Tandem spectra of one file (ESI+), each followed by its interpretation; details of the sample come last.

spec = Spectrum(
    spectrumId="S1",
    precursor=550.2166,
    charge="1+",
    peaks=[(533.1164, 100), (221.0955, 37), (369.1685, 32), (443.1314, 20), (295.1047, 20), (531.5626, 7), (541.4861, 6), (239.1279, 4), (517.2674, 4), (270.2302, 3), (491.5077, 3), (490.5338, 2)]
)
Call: Likely siloxane background ion. A better scan would help confirm this. tR 82.8 min.

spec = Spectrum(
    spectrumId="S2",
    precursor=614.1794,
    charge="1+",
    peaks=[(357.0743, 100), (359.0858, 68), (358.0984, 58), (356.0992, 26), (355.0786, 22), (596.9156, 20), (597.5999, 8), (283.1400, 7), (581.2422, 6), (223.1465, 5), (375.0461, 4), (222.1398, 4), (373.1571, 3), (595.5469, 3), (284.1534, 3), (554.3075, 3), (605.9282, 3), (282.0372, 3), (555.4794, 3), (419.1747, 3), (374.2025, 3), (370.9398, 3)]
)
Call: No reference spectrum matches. Tentative formulas, best first: C29H32N3O10S+ (score 0.10, explains 75%). tR 87.4 min.

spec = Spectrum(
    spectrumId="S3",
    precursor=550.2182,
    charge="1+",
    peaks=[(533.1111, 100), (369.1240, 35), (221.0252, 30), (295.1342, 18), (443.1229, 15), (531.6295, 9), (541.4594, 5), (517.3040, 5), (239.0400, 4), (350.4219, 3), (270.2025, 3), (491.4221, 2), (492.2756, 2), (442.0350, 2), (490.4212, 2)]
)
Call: Likely siloxane background ion. A better scan would help confirm this. tR 86.2 min.

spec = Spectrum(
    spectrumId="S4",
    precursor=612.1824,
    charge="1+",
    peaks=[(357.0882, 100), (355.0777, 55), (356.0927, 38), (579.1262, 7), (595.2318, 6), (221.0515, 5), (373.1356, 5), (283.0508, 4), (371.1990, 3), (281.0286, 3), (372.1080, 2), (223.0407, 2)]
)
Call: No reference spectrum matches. Tentative formulas, best first: C29H30N3O12+ (score 0.10, explains 80%). tR 81.4 min.

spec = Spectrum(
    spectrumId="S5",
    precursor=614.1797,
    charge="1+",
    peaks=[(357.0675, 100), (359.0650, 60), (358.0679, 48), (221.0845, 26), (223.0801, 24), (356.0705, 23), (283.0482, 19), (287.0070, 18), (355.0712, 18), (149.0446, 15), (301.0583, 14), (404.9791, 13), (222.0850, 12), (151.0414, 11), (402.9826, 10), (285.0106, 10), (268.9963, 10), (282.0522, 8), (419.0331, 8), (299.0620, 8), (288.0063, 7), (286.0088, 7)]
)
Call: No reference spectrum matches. Tentative formulas, best first: C29H32N3O10S+ (score 0.10, explains 93%). By mass alone: 149.0446 C5H9O5+. tR 83.9 min.

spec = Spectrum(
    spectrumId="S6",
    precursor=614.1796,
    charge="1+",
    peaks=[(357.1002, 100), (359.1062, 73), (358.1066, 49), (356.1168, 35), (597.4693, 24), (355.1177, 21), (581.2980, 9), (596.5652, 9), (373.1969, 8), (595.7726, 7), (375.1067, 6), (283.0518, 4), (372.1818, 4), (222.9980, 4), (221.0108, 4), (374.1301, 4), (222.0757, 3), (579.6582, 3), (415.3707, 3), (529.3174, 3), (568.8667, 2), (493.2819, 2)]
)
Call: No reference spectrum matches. Tentative formulas, best first: C29H32N3O10S+ (score 0.09, explains 74%). tR 81.7 min.

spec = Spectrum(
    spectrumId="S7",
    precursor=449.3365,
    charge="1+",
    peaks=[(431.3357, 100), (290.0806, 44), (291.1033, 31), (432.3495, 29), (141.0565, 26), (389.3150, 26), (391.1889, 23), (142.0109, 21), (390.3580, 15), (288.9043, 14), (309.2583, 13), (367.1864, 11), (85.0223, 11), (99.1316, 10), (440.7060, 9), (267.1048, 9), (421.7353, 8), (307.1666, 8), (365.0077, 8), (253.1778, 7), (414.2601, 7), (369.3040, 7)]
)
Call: Best ion formula, uncertain: C26H45N2O4+. Much of the strong signal is not assigned to this ion. tR 82.9 min.

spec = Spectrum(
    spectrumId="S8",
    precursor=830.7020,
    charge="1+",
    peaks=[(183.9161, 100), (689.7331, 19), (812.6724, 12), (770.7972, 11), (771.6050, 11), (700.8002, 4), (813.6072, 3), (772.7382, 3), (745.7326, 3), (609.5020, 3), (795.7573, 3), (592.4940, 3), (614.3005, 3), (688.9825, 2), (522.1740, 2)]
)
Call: Composition C48H97NO7P+; not identified further. A better scan would help confirm this. tR 80.7 min.

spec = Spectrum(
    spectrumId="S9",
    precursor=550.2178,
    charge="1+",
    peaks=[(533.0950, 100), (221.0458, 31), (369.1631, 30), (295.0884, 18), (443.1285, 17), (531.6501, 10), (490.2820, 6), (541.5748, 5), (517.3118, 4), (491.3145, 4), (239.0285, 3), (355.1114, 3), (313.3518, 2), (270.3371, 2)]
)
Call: Likely siloxane background ion. A better scan would help confirm this. tR 87.4 min.

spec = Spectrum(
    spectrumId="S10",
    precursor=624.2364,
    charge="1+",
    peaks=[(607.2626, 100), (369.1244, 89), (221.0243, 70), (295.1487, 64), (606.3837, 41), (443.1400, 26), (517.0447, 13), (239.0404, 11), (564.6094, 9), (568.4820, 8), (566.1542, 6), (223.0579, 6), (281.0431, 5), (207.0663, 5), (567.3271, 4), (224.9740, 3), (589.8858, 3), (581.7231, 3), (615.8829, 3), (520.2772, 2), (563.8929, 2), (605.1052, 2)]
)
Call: Likely siloxane background ion. A better scan would help confirm this. tR 86.3 min.

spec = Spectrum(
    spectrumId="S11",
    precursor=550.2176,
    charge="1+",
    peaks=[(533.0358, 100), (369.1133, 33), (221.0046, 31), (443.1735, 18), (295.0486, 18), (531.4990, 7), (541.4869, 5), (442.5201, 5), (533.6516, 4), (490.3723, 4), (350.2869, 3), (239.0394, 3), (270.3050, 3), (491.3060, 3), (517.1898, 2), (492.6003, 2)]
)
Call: Likely siloxane background ion. A better scan would help confirm this. tR 88.5 min.

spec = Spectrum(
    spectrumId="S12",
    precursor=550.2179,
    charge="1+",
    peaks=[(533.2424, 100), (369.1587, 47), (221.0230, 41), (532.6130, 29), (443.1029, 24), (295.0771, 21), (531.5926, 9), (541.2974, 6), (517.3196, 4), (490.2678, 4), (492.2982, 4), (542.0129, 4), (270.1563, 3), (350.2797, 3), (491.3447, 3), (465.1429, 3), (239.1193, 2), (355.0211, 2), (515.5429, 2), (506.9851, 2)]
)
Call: Likely siloxane background ion. A better scan would help confirm this. tR 81.6 min.

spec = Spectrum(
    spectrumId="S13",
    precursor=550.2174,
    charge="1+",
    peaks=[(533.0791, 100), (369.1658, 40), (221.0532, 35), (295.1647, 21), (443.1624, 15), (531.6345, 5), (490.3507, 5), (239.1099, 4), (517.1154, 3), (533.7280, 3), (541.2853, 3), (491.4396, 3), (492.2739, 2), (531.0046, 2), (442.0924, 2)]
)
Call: Likely siloxane background ion. A better scan would help confirm this. tR 83.9 min.

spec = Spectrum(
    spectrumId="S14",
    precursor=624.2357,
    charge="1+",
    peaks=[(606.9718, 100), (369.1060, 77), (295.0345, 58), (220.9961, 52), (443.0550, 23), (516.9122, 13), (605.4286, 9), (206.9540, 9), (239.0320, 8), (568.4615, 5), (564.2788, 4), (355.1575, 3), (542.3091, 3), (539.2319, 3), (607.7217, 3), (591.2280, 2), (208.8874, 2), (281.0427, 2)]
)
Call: Likely siloxane background ion. A better scan would help confirm this. tR 87.4 min.

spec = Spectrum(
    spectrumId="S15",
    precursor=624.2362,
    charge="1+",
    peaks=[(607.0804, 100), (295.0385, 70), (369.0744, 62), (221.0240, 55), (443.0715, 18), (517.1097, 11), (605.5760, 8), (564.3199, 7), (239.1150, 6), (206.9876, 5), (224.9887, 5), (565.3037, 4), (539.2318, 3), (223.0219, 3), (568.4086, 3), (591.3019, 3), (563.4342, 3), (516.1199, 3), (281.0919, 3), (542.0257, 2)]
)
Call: Likely siloxane background ion. A better scan would help confirm this. tR 89.7 min.

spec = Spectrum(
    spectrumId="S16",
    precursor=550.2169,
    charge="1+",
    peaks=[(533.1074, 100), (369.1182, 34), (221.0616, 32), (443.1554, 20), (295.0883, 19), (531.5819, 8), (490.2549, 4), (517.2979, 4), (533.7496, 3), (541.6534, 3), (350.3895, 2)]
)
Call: Likely siloxane background ion. A better scan would help confirm this. tR 89.7 min.

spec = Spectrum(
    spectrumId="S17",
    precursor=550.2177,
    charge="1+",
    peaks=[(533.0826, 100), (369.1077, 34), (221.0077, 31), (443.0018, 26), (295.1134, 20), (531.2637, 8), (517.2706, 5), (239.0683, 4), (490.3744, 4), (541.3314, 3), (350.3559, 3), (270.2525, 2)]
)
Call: Likely siloxane background ion. A better scan would help confirm this. tR 85.1 min.

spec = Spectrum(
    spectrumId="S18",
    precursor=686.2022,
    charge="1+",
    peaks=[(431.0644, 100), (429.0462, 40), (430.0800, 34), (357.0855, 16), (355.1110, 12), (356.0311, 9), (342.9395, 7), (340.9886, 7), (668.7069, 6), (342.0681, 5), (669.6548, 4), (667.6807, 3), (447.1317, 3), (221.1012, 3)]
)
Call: Likely siloxane background ion. A better scan would help confirm this. tR 86.7 min.

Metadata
Sample origin: Homo sapiens
Mass spectrometer: LTQ Orbitrap Velos
Study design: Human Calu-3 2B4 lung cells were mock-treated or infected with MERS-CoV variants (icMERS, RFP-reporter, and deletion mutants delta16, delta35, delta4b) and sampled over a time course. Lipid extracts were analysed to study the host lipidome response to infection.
Material: Calu-3 2B4 cells
Treatment: MERS-CoV delta4b mutant infection
Time: 12 hours
Method: lipidomics, positive mode
Study: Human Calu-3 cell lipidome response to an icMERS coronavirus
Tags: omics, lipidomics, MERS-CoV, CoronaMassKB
